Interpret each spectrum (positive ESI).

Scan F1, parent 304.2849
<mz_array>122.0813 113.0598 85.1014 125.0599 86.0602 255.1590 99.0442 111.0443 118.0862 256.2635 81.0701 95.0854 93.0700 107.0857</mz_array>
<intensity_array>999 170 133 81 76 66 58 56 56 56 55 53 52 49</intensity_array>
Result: Formula candidates: C17H38NO3+, score 0.78. If C17H38NO3+: main product ions: 256.2635 C16H34NO+, 122.0813 C4H12NO3+, 118.0862 C5H12NO2+, 113.0598 C6H9O2+, 107.0857 C8H11+, 99.0442 C5H7O2+, 95.0854 C7H11+, 93.0700 C7H9+, 86.0602 C4H8NO+, 85.1014 C6H13+, 81.0701 C6H9+. Retention time: 8.9 min.

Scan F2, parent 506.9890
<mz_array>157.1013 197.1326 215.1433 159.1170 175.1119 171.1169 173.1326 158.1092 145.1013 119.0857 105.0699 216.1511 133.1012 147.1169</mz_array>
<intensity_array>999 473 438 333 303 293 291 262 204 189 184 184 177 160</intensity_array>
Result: Small ions: 173.1326 C13H17+, 171.1169 C13H15+, 159.1170 C12H15+, 157.1013 C12H13+, 147.1169 C11H15+, 145.1013 C11H13+, 133.1012 C10H13+, 119.0857 C9H11+, 105.0699 C8H9+. Retention time: 8.9 min.

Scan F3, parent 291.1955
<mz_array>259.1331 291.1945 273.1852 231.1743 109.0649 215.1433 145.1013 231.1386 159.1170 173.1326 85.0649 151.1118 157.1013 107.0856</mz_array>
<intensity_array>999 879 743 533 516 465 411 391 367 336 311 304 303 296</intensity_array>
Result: The ion is C18H27O3+. (p = 0.99). Retention time: 9.0 min.
Peak assignments: 85.0649 C5H9O+ | 107.0856 C8H11+ | 109.0649 C7H9O+ | 145.1013 C11H13+ | 151.1118 C10H15O+ | 157.1013 C12H13+ | 159.1170 C12H15+ | 173.1326 C13H17+ | 215.1433 C15H19O+ loss of C3H8O2 | 231.1386 C15H19O2+ loss of C3H8O | 231.1743 C16H23O+ loss of C2H4O2 | 273.1852 C18H25O2+ loss of H2O | 291.1945 precursor

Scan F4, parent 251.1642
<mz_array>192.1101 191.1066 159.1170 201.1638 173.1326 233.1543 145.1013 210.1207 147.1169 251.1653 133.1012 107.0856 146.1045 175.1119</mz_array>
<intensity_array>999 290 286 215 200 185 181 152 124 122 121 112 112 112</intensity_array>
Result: Likely formula C15H22O3 ([M+H]+, ion C15H23O3+). (p = 0.86). Retention time: 9.0 min.
Peak assignments: 107.0856 C8H11+ | 133.1012 C10H13+ | 145.1013 C11H13+ | 147.1169 C11H15+ | 159.1170 C12H15+ loss of C3H8O3 | 173.1326 C13H17+ loss of C2H6O3 | 175.1119 C12H15O+ loss of C3H8O2 | 191.1066 C12H15O2+ loss of C3H8O | 233.1543 C15H21O2+ loss of H2O | 251.1653 precursor

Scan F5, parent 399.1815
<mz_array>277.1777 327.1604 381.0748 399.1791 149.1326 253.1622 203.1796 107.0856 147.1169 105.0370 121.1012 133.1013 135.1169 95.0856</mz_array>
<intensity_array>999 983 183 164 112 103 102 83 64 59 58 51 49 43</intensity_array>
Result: Ion formula probably C23H27O6+. Possibly formed in the source. Retention time: 9.0 min.

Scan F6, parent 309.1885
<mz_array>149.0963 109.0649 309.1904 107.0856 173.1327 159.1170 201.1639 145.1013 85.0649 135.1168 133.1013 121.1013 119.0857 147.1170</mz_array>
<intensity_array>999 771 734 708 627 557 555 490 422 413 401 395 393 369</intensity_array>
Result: Small ions: 173.1327 C13H17+, 159.1170 C12H15+, 149.0963 C10H13O+, 147.1170 C11H15+, 145.1013 C11H13+, 135.1168 C10H15+, 133.1013 C10H13+, 119.0857 C9H11+, 109.0649 C7H9O+, 107.0856 C8H11+, 85.0649 C5H9O+. Formula candidates: C18H29O2S+, score 0.42. Retention time: 9.0 min.

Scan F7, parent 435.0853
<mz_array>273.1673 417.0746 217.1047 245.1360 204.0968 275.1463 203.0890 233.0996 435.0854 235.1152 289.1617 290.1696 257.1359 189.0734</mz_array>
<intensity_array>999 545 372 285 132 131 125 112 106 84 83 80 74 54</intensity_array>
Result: Mass differences fit H2O to 417.0746. Retention time: 9.1 min.

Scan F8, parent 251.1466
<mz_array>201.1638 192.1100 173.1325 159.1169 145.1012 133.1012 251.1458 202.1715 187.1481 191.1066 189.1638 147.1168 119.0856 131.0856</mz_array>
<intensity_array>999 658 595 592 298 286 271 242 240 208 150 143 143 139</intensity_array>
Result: Ion formula probably C15H23OS+. (p = 0.66). Retention time: 9.1 min.
Peak assignments: 119.0856 C9H11+ | 131.0856 C10H11+ | 133.1012 C10H13+ | 145.1012 C11H13+ | 147.1168 C11H15+ | 159.1169 C12H15+ loss of C3H8OS | 173.1325 C13H17+ loss of C2H6OS | 187.1481 C14H19+ loss of CH4OS | 189.1638 C14H21+ loss of CH2OS | 201.1638 C15H21+ loss of H2OS | 202.1715 C15H22+• | 251.1458 precursor

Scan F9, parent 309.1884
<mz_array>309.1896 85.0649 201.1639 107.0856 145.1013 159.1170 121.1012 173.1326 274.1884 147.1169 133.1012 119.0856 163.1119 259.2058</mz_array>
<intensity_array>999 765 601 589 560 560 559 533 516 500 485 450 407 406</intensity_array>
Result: Small ions: 173.1326 C13H17+, 163.1119 C11H15O+, 159.1170 C12H15+, 147.1169 C11H15+, 145.1013 C11H13+, 133.1012 C10H13+, 119.0856 C9H11+, 107.0856 C8H11+, 85.0649 C5H9O+. Formula candidates: C18H29O2S+, score 0.33. Retention time: 9.1 min.

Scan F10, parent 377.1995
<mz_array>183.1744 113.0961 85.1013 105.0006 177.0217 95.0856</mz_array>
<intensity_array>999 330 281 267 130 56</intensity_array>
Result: Small ions: 113.0961 C7H13O+, 95.0856 C7H11+, 85.1013 C6H13+. Formula candidates: C18H33O6S+, score 0.34. Retention time: 9.1 min.

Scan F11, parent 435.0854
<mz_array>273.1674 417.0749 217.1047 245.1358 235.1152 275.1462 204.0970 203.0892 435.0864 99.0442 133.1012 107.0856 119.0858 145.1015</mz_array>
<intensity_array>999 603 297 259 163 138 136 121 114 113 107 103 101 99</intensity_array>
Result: Mass differences fit H2O to 417.0749. Small ions: 145.1015 C11H13+, 133.1012 C10H13+, 119.0858 C9H11+, 107.0856 C8H11+, 99.0442 C5H7O2+. Retention time: 9.2 min.

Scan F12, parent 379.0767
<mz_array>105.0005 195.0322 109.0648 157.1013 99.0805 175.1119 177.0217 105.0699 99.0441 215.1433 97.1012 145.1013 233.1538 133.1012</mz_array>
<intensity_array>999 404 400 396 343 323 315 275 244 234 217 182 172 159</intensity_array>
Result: Small ions: 157.1013 C12H13+, 145.1013 C11H13+, 133.1012 C10H13+, 109.0648 C7H9O+, 105.0699 C8H9+, 99.0805 C6H11O+, 99.0441 C5H7O2+, 97.1012 C7H13+. Formula candidates: C18H20O5PS+, score 0.25. Retention time: 9.2 min.

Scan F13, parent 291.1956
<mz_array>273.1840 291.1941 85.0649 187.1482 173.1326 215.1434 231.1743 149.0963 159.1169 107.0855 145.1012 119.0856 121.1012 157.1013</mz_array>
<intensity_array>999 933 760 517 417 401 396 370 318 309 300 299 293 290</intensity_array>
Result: The ion is C18H27O3+. (p = 1.00). Retention time: 9.2 min.
Peak assignments: 85.0649 C5H9O+ | 107.0855 C8H11+ | 119.0856 C9H11+ | 145.1012 C11H13+ | 149.0963 C10H13O+ | 157.1013 C12H13+ | 159.1169 C12H15+ | 173.1326 C13H17+ | 187.1482 C14H19+ | 215.1434 C15H19O+ loss of C3H8O2 | 231.1743 C16H23O+ loss of C2H4O2 | 291.1941 precursor

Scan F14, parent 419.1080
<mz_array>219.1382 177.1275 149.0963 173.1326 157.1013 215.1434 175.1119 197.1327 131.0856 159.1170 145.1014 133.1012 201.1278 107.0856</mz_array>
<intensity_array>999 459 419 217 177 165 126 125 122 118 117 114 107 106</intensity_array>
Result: Small ions: 173.1326 C13H17+, 159.1170 C12H15+, 157.1013 C12H13+, 149.0963 C10H13O+, 145.1014 C11H13+, 133.1012 C10H13+, 131.0856 C10H11+, 107.0856 C8H11+. Formula candidates: C19H19N2O9+, score 0.25; C19H24BrN4O2+, score 0.10. Retention time: 9.3 min.

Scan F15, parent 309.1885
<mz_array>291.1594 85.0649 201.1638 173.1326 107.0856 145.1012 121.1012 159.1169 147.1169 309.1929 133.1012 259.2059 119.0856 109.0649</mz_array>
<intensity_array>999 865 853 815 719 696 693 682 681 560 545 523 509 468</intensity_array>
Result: Small ions: 173.1326 C13H17+, 159.1169 C12H15+, 147.1169 C11H15+, 145.1012 C11H13+, 133.1012 C10H13+, 119.0856 C9H11+, 109.0649 C7H9O+, 107.0856 C8H11+, 85.0649 C5H9O+. Retention time: 9.3 min.

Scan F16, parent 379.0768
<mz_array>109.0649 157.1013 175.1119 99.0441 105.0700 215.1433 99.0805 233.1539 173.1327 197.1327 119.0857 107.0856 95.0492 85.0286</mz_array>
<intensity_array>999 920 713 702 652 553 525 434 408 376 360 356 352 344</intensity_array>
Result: Formula candidates: C16H20BrN4O2+, score 0.65; C19H20ClO4S+, score 0.22. If right, neutral C16H19BrN4O2, [M+H]+. If C16H20BrN4O2+: main product ions: 175.1119 C12H15O+, 173.1327 C13H17+, 157.1013 C12H13+, 119.0857 C9H11+, 109.0649 C7H9O+, 107.0856 C8H11+, 105.0700 C8H9+, 99.0805 C6H11O+, 99.0441 C5H7O2+, 95.0492 C6H7O+, 85.0286 C4H5O2+. Retention time: 9.3 min.

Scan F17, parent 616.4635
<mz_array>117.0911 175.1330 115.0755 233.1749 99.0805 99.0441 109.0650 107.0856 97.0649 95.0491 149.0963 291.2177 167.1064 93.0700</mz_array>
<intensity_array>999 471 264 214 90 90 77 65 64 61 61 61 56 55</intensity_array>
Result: Tentatively PPG (10), CC(O)COC(C)COC(C)COC(C)COC(C)COC(C)COC(C)COC(C)COC(C)COC(C)CO (C30H62O11, [M+NH4]+). (p = 0.66). Retention time: 9.3 min.
Peak assignments: 93.0700 C7H9+ | 95.0491 C6H7O+ | 97.0649 C6H9O+ | 99.0441 C5H7O2+ | 99.0805 C6H11O+ | 107.0856 C8H11+ | 109.0650 C7H9O+ | 115.0755 C6H11O2+ | 117.0911 C6H13O2+ | 149.0963 C10H13O+ | 167.1064 C10H15O2+ | 175.1330 C9H19O3+ | 233.1749 C12H25O4+ | 291.2177 C15H31O5+
Candidates for C30H62O11 [M+NH4]+, with the chance of each: PPG (10), CC(O)COC(C)COC(C)COC(C)COC(C)COC(C)COC(C)COC(C)COC(C)COC(C)CO 66% | CC(O)COC(C)COC(C)COC(C)COC(C)COCC(C)OCC(C)OCC(C)OCC(C)OCC(C)O 7% | none of these 27%

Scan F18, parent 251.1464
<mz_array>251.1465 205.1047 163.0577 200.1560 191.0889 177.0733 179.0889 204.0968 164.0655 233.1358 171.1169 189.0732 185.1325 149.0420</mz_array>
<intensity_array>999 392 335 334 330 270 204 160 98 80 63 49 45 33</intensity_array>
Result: Ion formula probably C15H23OS+. (p = 0.87). Retention time: 9.5 min.
Peak assignments: 149.0420 C9H9S+ | 163.0577 C10H11S+ loss of C5H12O | 164.0655 C10H12S+• | 171.1169 C13H15+ loss of C2H8OS | 177.0733 C11H13S+ loss of C4H10O | 179.0889 C11H15S+ loss of C4H8O | 185.1325 C14H17+ loss of CH6OS | 189.0732 C12H13S+ loss of C3H10O | 191.0889 C12H15S+ loss of C3H8O | 200.1560 C15H20+• | 204.0968 C13H16S+• | 205.1047 C13H17S+ loss of C2H6O | 233.1358 C15H21S+ loss of H2O | 251.1465 precursor

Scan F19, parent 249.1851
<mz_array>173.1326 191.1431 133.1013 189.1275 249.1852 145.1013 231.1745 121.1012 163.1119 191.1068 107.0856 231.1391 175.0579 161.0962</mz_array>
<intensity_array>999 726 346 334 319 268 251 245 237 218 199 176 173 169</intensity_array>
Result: The ion is C16H25O2+. A better scan would help confirm this. (p = 0.98). Retention time: 9.5 min.
Peak assignments: 107.0856 C8H11+ | 133.1013 C10H13+ | 145.1013 C11H13+ | 161.0962 C11H13O+ loss of C5H12O | 163.1119 C11H15O+ loss of C5H10O | 173.1326 C13H17+ loss of C3H8O2 | 189.1275 C13H17O+ loss of C3H8O | 191.1068 C12H15O2+ loss of C4H10 | 191.1431 C13H19O+ loss of C3H6O | 231.1745 C16H23O+ loss of H2O | 249.1852 precursor

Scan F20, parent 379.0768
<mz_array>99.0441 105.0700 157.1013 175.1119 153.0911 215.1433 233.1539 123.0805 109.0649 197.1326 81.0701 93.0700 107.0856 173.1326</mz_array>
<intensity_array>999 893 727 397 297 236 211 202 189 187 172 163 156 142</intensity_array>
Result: Small ions: 173.1326 C13H17+, 157.1013 C12H13+, 153.0911 C9H13O2+, 109.0649 C7H9O+, 107.0856 C8H11+, 105.0700 C8H9+, 99.0441 C5H7O2+, 93.0700 C7H9+, 81.0701 C6H9+. Formula candidates: C16H20BrN4O2+, score 0.46; C16H15N2O9+, score 0.19; C19H20ClO4S+, score 0.12. Retention time: 9.6 min.

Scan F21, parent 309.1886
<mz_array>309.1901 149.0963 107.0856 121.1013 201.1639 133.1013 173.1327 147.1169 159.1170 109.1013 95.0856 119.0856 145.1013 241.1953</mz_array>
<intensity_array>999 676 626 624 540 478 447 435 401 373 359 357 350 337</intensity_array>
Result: Small ions: 173.1327 C13H17+, 159.1170 C12H15+, 149.0963 C10H13O+, 147.1169 C11H15+, 145.1013 C11H13+, 133.1013 C10H13+, 119.0856 C9H11+, 109.1013 C8H13+, 107.0856 C8H11+, 95.0856 C7H11+. Formula candidates: C18H29O2S+, score 0.43. Retention time: 9.6 min.

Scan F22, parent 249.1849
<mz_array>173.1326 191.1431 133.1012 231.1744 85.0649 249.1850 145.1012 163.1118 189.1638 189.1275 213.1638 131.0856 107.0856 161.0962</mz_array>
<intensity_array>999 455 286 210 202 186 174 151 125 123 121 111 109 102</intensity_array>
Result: The ion is C16H25O2+. A better scan would help confirm this. (p = 0.98). Retention time: 9.7 min.
Peak assignments: 85.0649 C5H9O+ | 107.0856 C8H11+ | 131.0856 C10H11+ | 133.1012 C10H13+ | 145.1012 C11H13+ | 161.0962 C11H13O+ loss of C5H12O | 163.1118 C11H15O+ loss of C5H10O | 173.1326 C13H17+ loss of C3H8O2 | 189.1275 C13H17O+ loss of C3H8O | 189.1638 C14H21+ loss of C2H4O2 | 191.1431 C13H19O+ loss of C3H6O | 213.1638 C16H21+ loss of 2 H2O | 231.1744 C16H23O+ loss of H2O | 249.1850 precursor

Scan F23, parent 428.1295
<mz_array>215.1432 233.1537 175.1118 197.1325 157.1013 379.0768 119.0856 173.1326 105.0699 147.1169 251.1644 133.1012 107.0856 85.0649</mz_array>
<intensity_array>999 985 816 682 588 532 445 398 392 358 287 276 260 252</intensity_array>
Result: Small ions: 173.1326 C13H17+, 157.1013 C12H13+, 147.1169 C11H15+, 133.1012 C10H13+, 119.0856 C9H11+, 107.0856 C8H11+, 105.0699 C8H9+, 85.0649 C5H9O+. Formula candidates: C17H22N3O10+, score 0.12; C13H28NNaO11P+, score 0.08. Retention time: 9.7 min.

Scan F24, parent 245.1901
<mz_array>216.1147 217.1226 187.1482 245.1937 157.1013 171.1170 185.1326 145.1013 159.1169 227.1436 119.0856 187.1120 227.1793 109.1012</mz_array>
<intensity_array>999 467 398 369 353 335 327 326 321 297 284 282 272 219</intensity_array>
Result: Ion formula probably C17H25O+. (p = 0.81). Retention time: 9.7 min.
Peak assignments: 109.1012 C8H13+ | 119.0856 C9H11+ | 145.1013 C11H13+ | 157.1013 C12H13+ loss of C5H12O | 159.1169 C12H15+ loss of C5H10O | 171.1170 C13H15+ loss of C4H10O | 185.1326 C14H17+ loss of C3H8O | 187.1120 C13H15O+ loss of C4H10 | 187.1482 C14H19+ loss of C3H6O | 227.1793 C17H23+ loss of H2O

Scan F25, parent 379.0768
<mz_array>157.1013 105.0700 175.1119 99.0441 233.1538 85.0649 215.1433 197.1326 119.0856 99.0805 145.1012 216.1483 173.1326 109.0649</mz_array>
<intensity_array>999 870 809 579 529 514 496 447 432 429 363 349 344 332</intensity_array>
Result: Small ions: 173.1326 C13H17+, 157.1013 C12H13+, 145.1012 C11H13+, 119.0856 C9H11+, 109.0649 C7H9O+, 105.0700 C8H9+, 99.0805 C6H11O+, 99.0441 C5H7O2+, 85.0649 C5H9O+. Formula candidates: C16H20BrN4O2+, score 0.49; C19H20ClO4S+, score 0.12. Retention time: 9.8 min.

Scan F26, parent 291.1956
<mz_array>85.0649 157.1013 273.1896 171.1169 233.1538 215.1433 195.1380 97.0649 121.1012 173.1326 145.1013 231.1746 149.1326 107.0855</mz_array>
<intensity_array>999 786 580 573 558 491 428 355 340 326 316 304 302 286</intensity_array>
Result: Mass differences fit C2H4O2 to 231.1746. Small ions: 173.1326 C13H17+, 171.1169 C13H15+, 157.1013 C12H13+, 149.1326 C11H17+, 145.1013 C11H13+, 107.0855 C8H11+, 97.0649 C6H9O+, 85.0649 C5H9O+. Retention time: 9.8 min.

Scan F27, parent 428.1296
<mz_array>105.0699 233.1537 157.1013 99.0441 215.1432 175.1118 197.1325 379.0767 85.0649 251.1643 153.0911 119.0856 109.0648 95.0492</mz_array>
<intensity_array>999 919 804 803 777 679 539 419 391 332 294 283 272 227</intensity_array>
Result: Small ions: 157.1013 C12H13+, 153.0911 C9H13O2+, 119.0856 C9H11+, 109.0648 C7H9O+, 105.0699 C8H9+, 99.0441 C5H7O2+, 95.0492 C6H7O+, 85.0649 C5H9O+. Formula candidates: C17H22N3O10+, score 0.35. Retention time: 9.8 min.

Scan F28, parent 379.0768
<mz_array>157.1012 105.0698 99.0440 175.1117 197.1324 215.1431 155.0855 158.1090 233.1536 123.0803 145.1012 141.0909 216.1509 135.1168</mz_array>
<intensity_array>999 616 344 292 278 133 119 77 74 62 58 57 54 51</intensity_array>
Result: Small ions: 157.1012 C12H13+, 155.0855 C12H11+, 145.1012 C11H13+, 141.0909 C8H13O2+, 135.1168 C10H15+, 105.0698 C8H9+, 99.0440 C5H7O2+. Formula candidates: C19H20ClO4S+, score 0.14; C16H15N2O9+, score 0.12. Retention time: 9.9 min.

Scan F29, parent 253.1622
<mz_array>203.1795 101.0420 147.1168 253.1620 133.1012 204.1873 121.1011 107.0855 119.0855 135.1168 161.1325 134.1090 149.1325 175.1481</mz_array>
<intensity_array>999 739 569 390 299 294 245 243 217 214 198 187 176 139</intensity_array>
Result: Ion formula probably C15H25OS+. (p = 0.75). Retention time: 9.9 min.
Peak assignments: 101.0420 C5H9S+ | 107.0855 C8H11+ | 119.0855 C9H11+ | 133.1012 C10H13+ | 134.1090 C10H14+• | 135.1168 C10H15+ | 147.1168 C11H15+ | 149.1325 C11H17+ | 161.1325 C12H17+ loss of C3H8OS | 175.1481 C13H19+ loss of C2H6OS | 203.1795 C15H23+ loss of H2OS | 204.1873 C15H24+• | 253.1620 precursor

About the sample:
Source given for the study: environmental samples
Instrument: Q Exactive
Preparation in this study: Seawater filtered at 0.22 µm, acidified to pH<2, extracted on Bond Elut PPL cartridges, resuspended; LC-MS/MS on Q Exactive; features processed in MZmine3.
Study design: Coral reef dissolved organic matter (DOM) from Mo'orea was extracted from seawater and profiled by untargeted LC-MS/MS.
Method: Q Exactive LC-MS/MS, PPL extract
Setting: coral reef, Mo'orea
Material: seawater DOM (PPL extract)
Title: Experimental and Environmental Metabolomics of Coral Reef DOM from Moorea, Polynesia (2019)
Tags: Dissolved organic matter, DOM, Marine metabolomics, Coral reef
